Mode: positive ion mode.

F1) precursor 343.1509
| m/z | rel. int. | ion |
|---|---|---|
| 163.076 | 100 | C10H11O2+ (piece *CC(C)OC(=O)c1ccccc1) |
| 164.073 | 18 |  |
| 163.048 | 13 |  |
| 105.035 | 11 | C7H5O+ benzoyl |
| 284.993 | 10 |  |
| 131.870 | 3 |  |
| 302.890 | 3 |  |
ID: [M+H]+ of C20H22O5, probably Di(propylene glycol) dibenzoate, CC(COCC(C)OC(=O)c1ccccc1)OC(=O)c1ccccc1. This scan alone may not settle the call. Confidence 0.77. It comes off at 9.8 min.
Structure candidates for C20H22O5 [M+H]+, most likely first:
- Di(propylene glycol) dibenzoate, CC(COCC(C)OC(=O)c1ccccc1)OC(=O)c1ccccc1: 0.77
- 2-(2-benzoyloxypropoxy)propyl benzoate, CC(COC(=O)c1ccccc1)OCC(C)OC(=O)c1ccccc1: 0.06
- other: 0.17

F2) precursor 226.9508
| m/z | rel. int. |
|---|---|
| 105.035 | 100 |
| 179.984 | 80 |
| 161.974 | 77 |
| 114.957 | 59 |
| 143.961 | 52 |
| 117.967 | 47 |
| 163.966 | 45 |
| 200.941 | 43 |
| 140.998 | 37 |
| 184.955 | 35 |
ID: Likely inorganic or metal-containing ion. This scan alone may not settle the call. Confidence 0.77. It comes off at 10.0 min.

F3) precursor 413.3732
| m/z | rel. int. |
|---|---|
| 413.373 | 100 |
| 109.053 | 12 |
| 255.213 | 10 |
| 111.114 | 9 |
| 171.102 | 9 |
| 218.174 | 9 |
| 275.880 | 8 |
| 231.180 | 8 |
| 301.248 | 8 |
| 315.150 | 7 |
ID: Tentative composition C29H49O+. This scan alone may not settle the call. It comes off at 9.9 min.

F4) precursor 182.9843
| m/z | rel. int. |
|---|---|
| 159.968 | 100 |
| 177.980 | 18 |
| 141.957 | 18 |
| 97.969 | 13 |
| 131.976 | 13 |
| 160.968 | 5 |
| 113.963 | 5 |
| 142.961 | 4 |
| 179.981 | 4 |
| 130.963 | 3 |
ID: Likely inorganic or metal-containing ion. Confidence 0.80. It comes off at 10.0 min.

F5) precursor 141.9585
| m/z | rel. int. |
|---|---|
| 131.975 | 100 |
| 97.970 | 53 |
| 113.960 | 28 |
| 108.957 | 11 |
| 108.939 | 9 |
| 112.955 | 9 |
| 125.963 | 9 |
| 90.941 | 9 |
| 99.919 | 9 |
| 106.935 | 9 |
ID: Likely inorganic or metal-containing ion. This scan alone may not settle the call. Confidence 0.78. It comes off at 10.0 min.

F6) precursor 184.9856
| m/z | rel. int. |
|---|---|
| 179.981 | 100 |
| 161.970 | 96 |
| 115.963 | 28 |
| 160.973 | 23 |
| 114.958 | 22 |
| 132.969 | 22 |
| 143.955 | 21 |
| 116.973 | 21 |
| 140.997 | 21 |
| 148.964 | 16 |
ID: Likely inorganic or metal-containing ion. This scan alone may not settle the call. Confidence 0.78. It comes off at 10.0 min.

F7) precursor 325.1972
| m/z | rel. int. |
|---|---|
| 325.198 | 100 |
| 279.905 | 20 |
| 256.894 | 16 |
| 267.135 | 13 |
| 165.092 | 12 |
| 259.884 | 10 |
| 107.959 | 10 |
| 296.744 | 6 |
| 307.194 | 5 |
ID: Tentative composition C16H30NaO5+. It comes off at 9.9 min.

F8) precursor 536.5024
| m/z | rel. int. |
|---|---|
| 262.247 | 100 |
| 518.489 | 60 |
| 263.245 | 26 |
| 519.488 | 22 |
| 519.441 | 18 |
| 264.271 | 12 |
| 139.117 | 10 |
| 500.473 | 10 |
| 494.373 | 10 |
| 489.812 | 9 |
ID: Tentative composition C34H66NO3+. Some main peaks are unassigned, so the spectrum may be mixed. It comes off at 9.5 min.

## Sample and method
Source: Homo sapiens
MS platform: maXis
Extract: 80% methanol
Material: skin swab
Treatment: decomposition of donor body outdoors
Clinical group: deceased
Method: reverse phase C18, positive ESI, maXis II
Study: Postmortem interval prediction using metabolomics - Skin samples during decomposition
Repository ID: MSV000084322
